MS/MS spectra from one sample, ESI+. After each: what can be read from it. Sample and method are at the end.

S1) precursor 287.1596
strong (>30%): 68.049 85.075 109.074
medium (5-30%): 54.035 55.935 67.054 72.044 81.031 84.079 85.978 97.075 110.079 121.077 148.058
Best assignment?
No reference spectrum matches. No formula scored well. Fragments with one fitting formula: 85.075 C4H9N2+, 72.044 C3H6NO+, 68.049 C4H6N+, 54.035 C3H4N+. Observed at 0.5 min.

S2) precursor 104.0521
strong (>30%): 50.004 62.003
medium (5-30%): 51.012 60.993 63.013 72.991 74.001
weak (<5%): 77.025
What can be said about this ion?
Best ion formula, uncertain: C4H10NS+. Confidence 0.68. Observed at 0.9 min.

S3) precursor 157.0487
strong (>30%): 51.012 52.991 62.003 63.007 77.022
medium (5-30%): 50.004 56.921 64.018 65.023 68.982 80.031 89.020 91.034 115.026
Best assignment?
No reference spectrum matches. No formula scored well. Fragments with one fitting formula: 77.022 C2H5O3+. Observed at 0.9 min.

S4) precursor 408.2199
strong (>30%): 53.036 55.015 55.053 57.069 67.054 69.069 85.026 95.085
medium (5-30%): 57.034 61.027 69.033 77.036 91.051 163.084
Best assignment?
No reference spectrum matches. No formula scored well. Fragments with one fitting formula: 69.069 C5H9+, 67.054 C5H7+, 61.027 C2H5O2+, 57.069 C4H9+, 57.034 C3H5O+, 55.053 C4H7+. Observed at 1.4 min.

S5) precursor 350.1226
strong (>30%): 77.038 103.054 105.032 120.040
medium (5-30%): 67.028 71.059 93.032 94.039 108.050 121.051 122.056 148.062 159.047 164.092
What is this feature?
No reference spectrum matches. Tentative formulas, best first: C18H16N5O3+, score 0.12. Fragments with one fitting formula: 103.054 C8H7+, 71.059 C3H7N2+, 67.028 C3H3N2+. Observed at 1.4 min.

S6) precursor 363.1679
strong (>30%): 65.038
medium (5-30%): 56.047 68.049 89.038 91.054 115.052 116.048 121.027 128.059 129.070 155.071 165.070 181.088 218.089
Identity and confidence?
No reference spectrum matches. No formula scored well. Fragments with one fitting formula: 129.070 C10H9+. Observed at 1.4 min.

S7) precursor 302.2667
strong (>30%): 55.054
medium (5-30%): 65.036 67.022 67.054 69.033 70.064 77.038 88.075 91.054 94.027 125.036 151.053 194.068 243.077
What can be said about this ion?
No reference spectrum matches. Tentative formulas, best first: C17H36NO3+, score 0.42. Fragments with one fitting formula: 91.054 C7H7+, 88.075 C4H10NO+, 70.064 C4H8N+, 55.054 C4H7+. Observed at 1.5 min.

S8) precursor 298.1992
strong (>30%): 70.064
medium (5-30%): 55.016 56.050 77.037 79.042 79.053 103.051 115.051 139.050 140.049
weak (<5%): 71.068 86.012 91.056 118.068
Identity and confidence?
Best ion formula, uncertain: C16H28NO4+. Confidence 0.54. Observed at 1.5 min.
Peaks: 56.050 C3H6N+; 70.064 C4H8N+; 77.037 C6H5+; 79.053 C6H7+; 140.049 C10H6N+

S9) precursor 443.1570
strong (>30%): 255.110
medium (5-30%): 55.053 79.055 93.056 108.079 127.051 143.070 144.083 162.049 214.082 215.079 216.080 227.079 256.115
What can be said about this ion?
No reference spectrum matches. No formula scored well. Fragments with one fitting formula: 79.055 C6H7+, 55.053 C4H7+. Observed at 1.6 min.

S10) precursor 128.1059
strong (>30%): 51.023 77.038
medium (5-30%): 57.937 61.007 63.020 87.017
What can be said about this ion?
Best ion formula, uncertain: C7H14NO+. Observed at 1.6 min.

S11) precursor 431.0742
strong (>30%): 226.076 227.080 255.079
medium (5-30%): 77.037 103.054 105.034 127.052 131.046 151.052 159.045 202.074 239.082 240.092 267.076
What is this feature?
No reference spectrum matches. Tentative formulas, best first: C16H19N2O10S+, score 0.32. Fragments with one fitting formula: 103.054 C8H7+. Observed at 1.8 min.

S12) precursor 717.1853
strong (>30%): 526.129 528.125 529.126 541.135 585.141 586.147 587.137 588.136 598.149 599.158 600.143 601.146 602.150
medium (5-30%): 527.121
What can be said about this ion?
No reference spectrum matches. No formula scored well. Losses from the precursor: C5H8O4 to 585.141. Observed at 1.8 min.

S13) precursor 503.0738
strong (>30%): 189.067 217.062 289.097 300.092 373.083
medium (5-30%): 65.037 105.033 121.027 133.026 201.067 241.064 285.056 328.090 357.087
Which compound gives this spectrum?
Likely metal adduct ion. Confidence 0.63. Observed at 1.9 min.

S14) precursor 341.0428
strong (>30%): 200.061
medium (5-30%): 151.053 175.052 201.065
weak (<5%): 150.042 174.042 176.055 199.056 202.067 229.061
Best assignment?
Likely inorganic or metal-containing ion. This scan alone may not settle the call. Confidence 0.75. Observed at 2.1 min.

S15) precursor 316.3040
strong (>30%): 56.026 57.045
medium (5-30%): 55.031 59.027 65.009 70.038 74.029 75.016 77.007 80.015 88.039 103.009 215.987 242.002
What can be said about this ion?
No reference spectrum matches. No formula scored well. Fragments with one fitting formula: 88.039 C3H6NO2+, 57.045 C2H5N2+. Observed at 2.2 min.

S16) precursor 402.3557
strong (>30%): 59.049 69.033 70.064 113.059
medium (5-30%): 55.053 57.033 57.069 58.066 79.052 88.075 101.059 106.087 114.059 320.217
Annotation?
Best ion formula, uncertain: C23H48NO4+. This scan alone may not settle the call. Confidence 0.75. Observed at 2.4 min.
Peaks: 55.053 C4H7+; 57.033 C3H5O+; 57.069 C4H9+; 59.049 C3H7O+; 69.033 C4H5O+; 101.059 C5H9O2+; 113.059 C6H9O2+

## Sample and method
Species: Antarctic bacteria
Instrument: Agilent QTOF
Study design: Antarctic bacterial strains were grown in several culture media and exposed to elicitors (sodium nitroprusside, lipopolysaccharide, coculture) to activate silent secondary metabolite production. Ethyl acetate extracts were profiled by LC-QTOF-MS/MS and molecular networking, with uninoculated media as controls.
Medium: YES
Treatment: lipopolysaccharide (LPS)
Project: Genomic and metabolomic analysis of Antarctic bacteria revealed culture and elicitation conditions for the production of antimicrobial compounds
